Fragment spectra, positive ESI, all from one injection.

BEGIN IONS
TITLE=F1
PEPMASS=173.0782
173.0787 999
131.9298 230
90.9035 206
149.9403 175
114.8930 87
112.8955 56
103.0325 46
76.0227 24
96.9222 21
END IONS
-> Reads as inorganic or metal-containing ion. Confidence 0.80. RT = 7.4 min Collision energy 40.

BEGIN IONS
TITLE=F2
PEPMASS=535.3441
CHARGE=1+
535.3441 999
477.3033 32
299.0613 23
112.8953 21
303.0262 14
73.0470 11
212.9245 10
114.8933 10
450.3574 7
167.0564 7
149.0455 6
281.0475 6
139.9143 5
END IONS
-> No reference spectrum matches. Formula: undetermined. Fragments with one fitting formula: 167.0564 C6H7N4O2+, 149.0455 C6H5N4O+. RT = 7.4 min Collision energy 40.

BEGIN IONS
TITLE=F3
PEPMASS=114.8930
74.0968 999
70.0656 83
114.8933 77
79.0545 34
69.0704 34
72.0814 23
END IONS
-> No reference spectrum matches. Formula: undetermined. RT = 7.4 min Collision energy 40.

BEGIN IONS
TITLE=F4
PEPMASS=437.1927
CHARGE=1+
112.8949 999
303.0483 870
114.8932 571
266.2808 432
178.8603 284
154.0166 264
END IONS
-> The ion is C24H30NaO6+. Another ion of the same compound would help confirm this. RT = 7.4 min Collision energy 40.

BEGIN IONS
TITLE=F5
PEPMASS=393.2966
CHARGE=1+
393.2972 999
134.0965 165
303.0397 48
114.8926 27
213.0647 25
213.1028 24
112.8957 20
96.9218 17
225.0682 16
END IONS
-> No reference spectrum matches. Formula: undetermined. Fragments with one fitting formula: 134.0965 C9H12N+. RT = 7.4 min Collision energy 40.

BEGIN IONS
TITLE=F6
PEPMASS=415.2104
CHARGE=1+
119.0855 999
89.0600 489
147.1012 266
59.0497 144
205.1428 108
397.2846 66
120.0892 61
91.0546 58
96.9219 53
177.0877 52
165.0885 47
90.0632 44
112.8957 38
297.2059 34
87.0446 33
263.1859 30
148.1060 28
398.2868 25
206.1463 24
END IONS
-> The ion is C24H31O6+. A better scan would help confirm this. Confidence 0.94. The spectrum may be mixed. RT = 7.4 min Collision energy 40.
Peak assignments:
- 205.1428: C10H21O4+
- 147.1012: C7H15O3+
- 119.0855: C9H11+
- 91.0546: C7H7+
- 59.0497: C3H7O+

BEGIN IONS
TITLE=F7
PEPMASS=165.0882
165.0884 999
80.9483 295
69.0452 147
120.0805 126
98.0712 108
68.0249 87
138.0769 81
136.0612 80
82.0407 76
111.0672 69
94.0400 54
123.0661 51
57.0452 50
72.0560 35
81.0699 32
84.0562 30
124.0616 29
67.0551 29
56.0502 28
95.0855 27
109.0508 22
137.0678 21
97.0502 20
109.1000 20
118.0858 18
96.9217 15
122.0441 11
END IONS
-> Tentative composition C6H9N6+. The call may need more than this one scan. Confidence 0.83. RT = 7.4 min Collision energy 40.
Peak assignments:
- 165.0884: C6H9N6+ precursor
- 138.0769: C5H8N5+ (HCN lost)
- 136.0612: C5H6N5+ (CH3N lost)
- 123.0661: C5H7N4+ (CH2N2 lost)
- 111.0672: C4H7N4+ (C2H2N2 lost)
- 109.0508: C4H5N4+ (C2H4N2 lost)
- 98.0712: C4H8N3+ (C2HN3 lost)
- 94.0400: C4H4N3+ (C2H5N3 lost)
- 84.0562: C3H6N3+ (C3H3N3 lost)
- 82.0407: C3H4N3+ (C3H5N3 lost)
- 69.0452: C3H5N2+ (C3H4N4 lost)
- 57.0452: C2H5N2+ (C4H4N4 lost)
- 56.0502: C3H6N+ (C3H3N5 lost)

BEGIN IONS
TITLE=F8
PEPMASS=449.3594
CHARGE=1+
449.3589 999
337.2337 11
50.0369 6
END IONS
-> Likely formula C26H50O4 ([M+Na]+, ion C26H50NaO4+). RT = 7.4 min Collision energy 40.

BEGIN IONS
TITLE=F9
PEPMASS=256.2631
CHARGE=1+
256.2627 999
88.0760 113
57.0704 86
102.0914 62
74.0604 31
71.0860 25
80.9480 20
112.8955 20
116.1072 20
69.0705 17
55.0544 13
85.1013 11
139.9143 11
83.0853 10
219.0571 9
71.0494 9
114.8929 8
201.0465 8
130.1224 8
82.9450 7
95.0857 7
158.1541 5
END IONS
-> [M+H]+ of C16H33NO; probably Palmitamide, CCCCCCCCCCCCCCCC(N)=O or a near isomer. Likely class: Fatty Acyls. Confidence 0.86. RT = 7.4 min Collision energy 40.
Peak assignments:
- 256.2627: C16H34NO+ precursor
- 158.1541: C9H20NO+ (C7H14 lost)
- 130.1224: C7H16NO+ (C9H18 lost)
- 116.1072: C6H14NO+ (C10H20 lost)
- 102.0914: C5H12NO+ (C11H22 lost)
- 95.0857: C7H11+ (C9H23NO lost)
- 88.0760: C4H10NO+ (C12H24 lost)
- 85.1013: C6H13+ (C10H21NO lost)
- 83.0853: C6H11+ (C10H23NO lost)
- 74.0604: C3H8NO+ (C13H26 lost)
- 71.0860: C5H11+ (C11H23NO lost)
- 71.0494: C4H7O+ (C12H27N lost)
- 69.0705: C5H9+ (C11H25NO lost)
- 57.0704: C4H9+ (C12H25NO lost)
- 55.0544: C4H7+
Possible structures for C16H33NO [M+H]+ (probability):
- 0.86 Palmitamide, CCCCCCCCCCCCCCCC(N)=O
- 0.14 something else

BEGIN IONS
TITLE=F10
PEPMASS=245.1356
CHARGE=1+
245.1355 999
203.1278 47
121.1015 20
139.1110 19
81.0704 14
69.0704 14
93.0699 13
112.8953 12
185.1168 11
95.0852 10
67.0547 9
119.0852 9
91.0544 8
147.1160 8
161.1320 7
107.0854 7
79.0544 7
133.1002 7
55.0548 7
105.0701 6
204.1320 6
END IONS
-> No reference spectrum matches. Formula: undetermined. Fragments with one fitting formula: 161.1320 C12H17+, 121.1015 C9H13+, 119.0852 C9H11+, 107.0854 C8H11+, 105.0701 C8H9+, 95.0852 C7H11+, 93.0699 C7H9+, 91.0544 C7H7+, 81.0704 C6H9+, 79.0544 C6H7+, 69.0704 C5H9+, 67.0547 C5H7+, 55.0548 C4H7+. Commonly read as 91.0544 (benzyl or tropylium), though other structures fit. RT = 7.4 min Collision energy 40.

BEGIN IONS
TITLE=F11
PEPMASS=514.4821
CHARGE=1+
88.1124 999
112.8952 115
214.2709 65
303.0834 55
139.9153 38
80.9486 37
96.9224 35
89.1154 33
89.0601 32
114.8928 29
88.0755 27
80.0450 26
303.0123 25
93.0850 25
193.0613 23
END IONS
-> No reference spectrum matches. Ranked ion formulas (unconfirmed): C31H64NO4+, score 0.66. Fragments with one fitting formula: 88.1124 C5H14N+. RT = 7.4 min Collision energy 40.

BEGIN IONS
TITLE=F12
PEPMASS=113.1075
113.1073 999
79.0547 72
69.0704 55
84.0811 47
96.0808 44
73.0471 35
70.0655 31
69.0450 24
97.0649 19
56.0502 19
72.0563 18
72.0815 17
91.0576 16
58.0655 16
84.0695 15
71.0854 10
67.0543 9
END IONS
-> Likely formula C6H12N2 ([M+H]+, ion C6H13N2+). Confidence 0.82. The spectrum may be mixed. RT = 7.4 min Collision energy 40.
Peak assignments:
- 113.1073: C6H13N2+ precursor
- 96.0808: C6H10N+ (NH3 lost)
- 84.0811: C5H10N+ (CH3N lost)
- 72.0815: C4H10N+ (C2H3N lost)
- 71.0854: C5H11+ (CH2N2 lost)
- 70.0655: C4H8N+ (C2H5N lost)
- 69.0704: C5H9+ (CH4N2 lost)
- 69.0450: C3H5N2+ (C3H8 lost)
- 67.0543: C5H7+ (CH6N2 lost)
- 58.0655: C3H8N+ (C3H5N lost)
- 56.0502: C3H6N+ (C3H7N lost)

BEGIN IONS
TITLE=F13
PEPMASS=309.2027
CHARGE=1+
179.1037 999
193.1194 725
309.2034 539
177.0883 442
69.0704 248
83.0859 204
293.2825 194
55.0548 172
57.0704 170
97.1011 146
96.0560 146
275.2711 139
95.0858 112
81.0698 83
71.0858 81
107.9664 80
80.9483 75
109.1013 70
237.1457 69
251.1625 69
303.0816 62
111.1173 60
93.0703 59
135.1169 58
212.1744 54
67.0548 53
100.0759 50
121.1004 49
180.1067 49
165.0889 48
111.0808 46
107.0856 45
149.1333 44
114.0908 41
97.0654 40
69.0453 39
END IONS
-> Tentative composition C16H30NaO4+. The call may need more than this one scan. Confidence 0.79. RT = 7.4 min Collision energy 40.
Peak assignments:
- 309.2034: C16H30NaO4+ precursor
- 251.1625: C13H24NaO3+ (C3H6O lost)
- 237.1457: C12H22NaO3+ (C4H8O lost)
- 193.1194: C10H18NaO2+ (C6H12O2 lost)
- 179.1037: C9H16NaO2+ (C7H14O2 lost)
- 177.0883: C9H14NaO2+ (C7H16O2 lost)
- 165.0889: C8H14NaO2+ (C8H16O2 lost)
- 149.1333: C11H17+ (C5H13NaO4 lost)
- 135.1169: C10H15+ (C6H15NaO4 lost)
- 121.1004: C9H13+ (C7H17NaO4 lost)
- 111.1173: C8H15+ (C8H15NaO4 lost)
- 111.0808: C7H11O+ (C9H19NaO3 lost)
- 109.1013: C8H13+
- 107.0856: C8H11+
- 97.1011: C7H13+
- 97.0654: C6H9O+
- 95.0858: C7H11+
- 93.0703: C7H9+
- 83.0859: C6H11+
- 81.0698: C6H9+
- 71.0858: C5H11+
- 69.0704: C5H9+
- 67.0548: C5H7+
- 57.0704: C4H9+
- 55.0548: C4H7+

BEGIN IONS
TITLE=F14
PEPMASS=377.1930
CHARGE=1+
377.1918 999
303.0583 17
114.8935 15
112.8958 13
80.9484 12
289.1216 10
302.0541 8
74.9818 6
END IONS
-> The ion is C16H34KO7+. Another ion of the same compound would help confirm this. RT = 7.4 min Collision energy 40.

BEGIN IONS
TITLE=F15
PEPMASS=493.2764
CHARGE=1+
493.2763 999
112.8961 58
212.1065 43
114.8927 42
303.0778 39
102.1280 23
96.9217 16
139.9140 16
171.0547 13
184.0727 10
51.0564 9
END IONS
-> The ion is C22H46KO9+. Another ion of the same compound would help confirm this. RT = 7.4 min Collision energy 40.

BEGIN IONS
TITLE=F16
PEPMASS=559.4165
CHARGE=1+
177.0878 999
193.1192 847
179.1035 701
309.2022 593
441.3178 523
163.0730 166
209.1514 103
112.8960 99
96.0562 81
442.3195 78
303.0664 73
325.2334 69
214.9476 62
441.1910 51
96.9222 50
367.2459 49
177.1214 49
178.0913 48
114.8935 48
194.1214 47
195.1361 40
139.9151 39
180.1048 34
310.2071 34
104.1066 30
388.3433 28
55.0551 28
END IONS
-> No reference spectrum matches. Formula: undetermined. RT = 7.4 min Collision energy 40.

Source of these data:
Organism or sample type: Homo sapiens
MS platform: Thermo Q Exactive HF-X Orbitrap
Study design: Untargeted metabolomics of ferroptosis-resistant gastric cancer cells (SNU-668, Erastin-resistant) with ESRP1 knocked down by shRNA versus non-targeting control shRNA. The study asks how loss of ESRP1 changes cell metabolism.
Material: gastric cancer cells
Strain: SNU-668 Erastin-resistant
Method: positive ion mode
Genotype: non-targeting control shRNA
Sample: treatment: Control
Project: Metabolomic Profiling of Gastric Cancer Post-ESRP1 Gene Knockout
